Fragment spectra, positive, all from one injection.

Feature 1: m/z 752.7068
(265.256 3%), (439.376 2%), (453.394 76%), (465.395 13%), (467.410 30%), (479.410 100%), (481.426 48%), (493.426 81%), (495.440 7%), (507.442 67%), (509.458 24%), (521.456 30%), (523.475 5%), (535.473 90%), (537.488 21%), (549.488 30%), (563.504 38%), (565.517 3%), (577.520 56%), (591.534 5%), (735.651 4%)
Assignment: Composition C47H94NO5+; not identified further. Some main peaks are unassigned, so the spectrum may be mixed. Observed at 573 s.

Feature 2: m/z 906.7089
(467.376 4%), (519.404 4%), (575.500 7%) C35H68NaO4+, (575.518 4%), (577.519 34%), (587.499 4%), (589.518 71%), (591.534 29%), (599.507 5%) C39H67O4+, (601.521 39%), (603.535 25%), (605.487 5%), (607.509 8%), (615.532 43%), (633.507 8%), (846.631 6%), (853.726 4%) C55H97O6+ (NNaO lost), (853.770 6%), (855.724 4%), (871.766 100%), (889.691 37%) C55H94NaO7+ (NH3 lost), (889.779 16%)
Assignment: Composition C55H97NNaO7+; not identified further. This ion alone may not settle the call. (p = 0.93). Observed at 567 s.

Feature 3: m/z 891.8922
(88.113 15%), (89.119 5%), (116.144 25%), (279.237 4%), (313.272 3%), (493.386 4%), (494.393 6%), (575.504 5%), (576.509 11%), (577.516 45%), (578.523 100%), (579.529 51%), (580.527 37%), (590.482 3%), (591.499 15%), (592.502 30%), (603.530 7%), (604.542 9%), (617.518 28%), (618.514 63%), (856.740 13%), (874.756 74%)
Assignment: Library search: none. No formula scored well. Fragments with one fitting formula: 116.144 C7H18N+, 88.113 C5H14N+. Observed at 590 s.

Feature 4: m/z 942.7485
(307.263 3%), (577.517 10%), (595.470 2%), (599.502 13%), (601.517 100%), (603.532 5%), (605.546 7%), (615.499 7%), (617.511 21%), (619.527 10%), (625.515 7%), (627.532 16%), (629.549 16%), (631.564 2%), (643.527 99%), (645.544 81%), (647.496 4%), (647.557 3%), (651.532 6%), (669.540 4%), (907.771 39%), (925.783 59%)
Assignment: Ion formula probably C61H98NO6+. Observed at 570 s.

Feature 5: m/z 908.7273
(261.223 5%) C18H29O+, (277.215 8%) C18H29O2+, (313.274 7%) C19H37O3+, (475.371 4%), (573.487 18%) C37H65O4+, (575.504 34%) C37H67O4+, (577.519 100%) C37H69O4+, (579.534 50%) C37H71O4+, (589.481 40%) C37H65O5+, (591.498 24%) C37H67O5+, (597.486 14%) C39H65O4+, (599.502 39%) C39H67O4+, (601.519 86%) C39H69O4+, (617.514 73%) C39H69O5+, (731.612 7%), (839.750 6%), (855.745 17%), (857.755 58%), (873.747 43%), (874.777 5%), (890.780 14%), (891.702 15%)
Assignment: Ion formula probably C57H98NO7+. This scan alone may not settle the call. (p = 0.68). Observed at 559 s.

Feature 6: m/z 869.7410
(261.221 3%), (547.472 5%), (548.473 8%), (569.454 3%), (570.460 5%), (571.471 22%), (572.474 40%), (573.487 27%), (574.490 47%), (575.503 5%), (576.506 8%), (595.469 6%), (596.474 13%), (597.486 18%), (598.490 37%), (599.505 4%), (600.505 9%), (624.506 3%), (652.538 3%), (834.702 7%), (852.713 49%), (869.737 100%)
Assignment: Composition C55H98NO6+; not identified further. The selected precursor is its M+1 isotope peak. Observed at 585 s.

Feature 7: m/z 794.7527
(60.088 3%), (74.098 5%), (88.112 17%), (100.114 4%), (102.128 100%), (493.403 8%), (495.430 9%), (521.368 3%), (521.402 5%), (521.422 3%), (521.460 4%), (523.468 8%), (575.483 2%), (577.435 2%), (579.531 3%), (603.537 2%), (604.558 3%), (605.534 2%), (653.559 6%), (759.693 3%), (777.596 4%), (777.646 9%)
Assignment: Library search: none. No formula scored well. Fragments with one fitting formula: 102.128 C6H16N+, 88.112 C5H14N+. Observed at 546 s.

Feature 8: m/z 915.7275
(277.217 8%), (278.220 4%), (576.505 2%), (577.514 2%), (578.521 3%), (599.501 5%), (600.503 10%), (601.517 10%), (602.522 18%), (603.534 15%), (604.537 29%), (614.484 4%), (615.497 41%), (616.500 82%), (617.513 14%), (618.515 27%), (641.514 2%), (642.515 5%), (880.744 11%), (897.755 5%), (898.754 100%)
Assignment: Ion formula probably C59H96NO6+. The selected precursor is its M+1 isotope peak. Observed at 562 s.

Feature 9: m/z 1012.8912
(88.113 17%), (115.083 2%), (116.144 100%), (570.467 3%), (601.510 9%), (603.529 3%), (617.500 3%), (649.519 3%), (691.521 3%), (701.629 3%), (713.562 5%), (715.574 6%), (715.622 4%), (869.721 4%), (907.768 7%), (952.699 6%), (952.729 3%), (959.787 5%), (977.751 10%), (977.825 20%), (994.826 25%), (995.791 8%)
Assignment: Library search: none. No formula scored well. Fragments with one fitting formula: 116.144 C7H18N+, 88.113 C5H14N+. Observed at 558 s.

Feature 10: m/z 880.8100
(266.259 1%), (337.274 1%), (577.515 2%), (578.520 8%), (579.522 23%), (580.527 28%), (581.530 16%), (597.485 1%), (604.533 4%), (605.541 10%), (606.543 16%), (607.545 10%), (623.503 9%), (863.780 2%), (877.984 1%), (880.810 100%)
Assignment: Ion formula probably C55H108NO6+. The selected precursor is its M+2 isotope peak. Observed at 634 s.

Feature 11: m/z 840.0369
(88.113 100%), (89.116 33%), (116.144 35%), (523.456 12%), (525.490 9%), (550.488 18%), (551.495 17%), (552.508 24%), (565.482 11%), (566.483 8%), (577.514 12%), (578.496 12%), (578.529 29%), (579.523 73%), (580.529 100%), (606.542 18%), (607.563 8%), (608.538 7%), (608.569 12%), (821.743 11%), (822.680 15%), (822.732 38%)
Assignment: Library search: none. No formula scored well. Fragments with one fitting formula: 116.144 C7H18N+, 88.113 C5H14N+. Observed at 582 s.

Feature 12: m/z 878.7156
(549.484 22%), (559.472 3%), (563.500 29%), (565.514 13%), (577.514 32%), (578.520 10%), (579.495 58%) C36H67O5+, (581.453 3%), (583.472 4%), (591.498 26%) C37H67O5+, (593.514 9%) C37H69O5+, (595.466 2%), (603.532 3%), (604.534 6%) C38H70NO4+, (605.512 100%) C38H69O5+, (607.526 13%), (619.526 33%), (633.544 16%) C40H73O5+, (796.644 6%) C50H86NO6+ (C6H10 lost), (860.777 3%), (861.686 4%), (861.748 19%)
Assignment: Ion formula probably C56H96NO6+. Observed at 570 s.

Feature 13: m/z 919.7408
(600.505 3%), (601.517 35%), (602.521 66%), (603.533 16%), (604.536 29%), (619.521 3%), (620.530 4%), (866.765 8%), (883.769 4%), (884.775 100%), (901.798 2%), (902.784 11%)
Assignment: Composition C57H100NaO7+; not identified further. This ion alone may not settle the call. Observed at 563 s.

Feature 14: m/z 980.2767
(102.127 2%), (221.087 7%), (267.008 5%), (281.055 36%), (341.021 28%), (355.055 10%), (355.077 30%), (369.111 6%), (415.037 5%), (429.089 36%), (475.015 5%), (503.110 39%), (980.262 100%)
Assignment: Reads as siloxane background ion. (p = 0.95). Observed at 575 s.

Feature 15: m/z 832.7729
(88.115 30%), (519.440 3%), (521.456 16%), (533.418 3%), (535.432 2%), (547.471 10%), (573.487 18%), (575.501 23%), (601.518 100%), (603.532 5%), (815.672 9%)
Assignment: Ion formula probably C53H102NO5+. Some main peaks are unassigned, so the spectrum may be mixed. Observed at 554 s.

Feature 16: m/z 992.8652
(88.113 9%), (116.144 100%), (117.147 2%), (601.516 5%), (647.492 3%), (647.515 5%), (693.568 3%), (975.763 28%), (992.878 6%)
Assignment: Ion formula probably C64H114NO6+. (p = 0.72). Observed at 588 s.

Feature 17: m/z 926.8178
(88.113 5%), (102.129 100%), (277.225 10%), (339.279 6%), (575.495 8%), (597.477 10%) C38H63NO4+•, (599.509 14%) C39H67O4+, (601.510 9%), (603.533 6%) C39H71O4+, (605.558 16%) C42H71NO+•, (619.521 4%), (619.540 12%), (623.499 8%), (627.529 26%), (627.542 6%), (632.568 10%), (642.503 4%), (644.529 18%) C40H70NO5+, (891.755 10%), (908.853 10%), (909.698 7%), (909.752 38%)
Assignment: Ion formula probably C59H108NO6+. (p = 0.89). Observed at 583 s.

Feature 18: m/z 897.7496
(277.217 4%) C18H29O2+, (577.511 1%), (578.520 1%), (579.521 1%), (580.533 1%), (601.512 1%), (603.532 11%) C39H71O4+, (613.482 2%) C39H65O5+, (615.498 26%) C39H67O5+, (617.513 2%) C39H69O5+, (641.512 2%) C41H69O5+, (879.745 1%), (880.675 1%), (897.750 100%) C57H101O7+ (precursor)
Assignment: Ion formula probably C57H101O7+. This ion alone may not settle the call. (p = 0.57). Observed at 565 s.

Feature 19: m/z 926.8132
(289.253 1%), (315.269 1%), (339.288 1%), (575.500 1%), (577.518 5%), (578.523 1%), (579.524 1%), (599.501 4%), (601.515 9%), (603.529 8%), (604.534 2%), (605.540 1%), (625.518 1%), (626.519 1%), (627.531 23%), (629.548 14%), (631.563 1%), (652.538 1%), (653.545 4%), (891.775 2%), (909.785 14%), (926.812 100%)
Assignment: Composition C59H108NO6+; not identified further. Observed at 630 s.

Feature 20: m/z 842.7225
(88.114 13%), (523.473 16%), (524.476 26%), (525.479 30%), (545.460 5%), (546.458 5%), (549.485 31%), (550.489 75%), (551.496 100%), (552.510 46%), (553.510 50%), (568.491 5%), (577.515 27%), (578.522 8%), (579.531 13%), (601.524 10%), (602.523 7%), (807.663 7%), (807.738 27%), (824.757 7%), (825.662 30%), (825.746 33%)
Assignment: Ion formula probably C51H97NNaO6+. This ion alone may not settle the call. Observed at 554 s.

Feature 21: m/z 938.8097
(575.501 9%) C37H67O4+, (577.518 24%) C37H69O4+, (589.482 11%) C37H65O5+, (591.497 17%) C37H67O5+, (601.519 35%) C39H69O4+, (603.534 7%) C39H71O4+, (613.480 7%) C39H65O5+, (615.495 12%) C39H67O5+, (617.513 37%) C39H69O5+, (619.529 5%) C39H71O5+, (621.485 10%), (623.503 12%) C41H67O4+, (625.518 31%) C41H69O4+, (627.531 13%), (639.496 33%) C41H67O5+, (641.512 27%) C41H69O5+, (651.535 8%) C43H71O4+, (665.512 30%), (850.660 8%), (903.742 54%), (920.741 14%), (921.750 100%)
Assignment: Ion formula probably C60H108NO6+. (p = 0.74). Observed at 554 s.

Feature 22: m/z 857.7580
(501.465 1%), (509.475 1%), (527.480 2%) C36H63O2+, (527.498 1%), (545.486 3%), (575.501 13%) C37H67O4+, (577.518 10%) C37H69O4+, (591.538 1%), (601.518 34%) C39H69O4+, (601.575 2%) C37H77O5+, (603.519 1%), (603.542 3%), (687.624 1%), (745.656 1%), (839.703 4%), (839.749 4%) C55H99O5+ (H2O lost), (839.782 1%), (857.758 100%) C55H101O6+ (precursor)
Assignment: Ion formula probably C55H101O6+. Observed at 621 s.

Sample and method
Species: Homo sapiens
Run details: time: 7 days; dose: 1 uM; method: positive ion mode; material: white adipose tissue
Dataset: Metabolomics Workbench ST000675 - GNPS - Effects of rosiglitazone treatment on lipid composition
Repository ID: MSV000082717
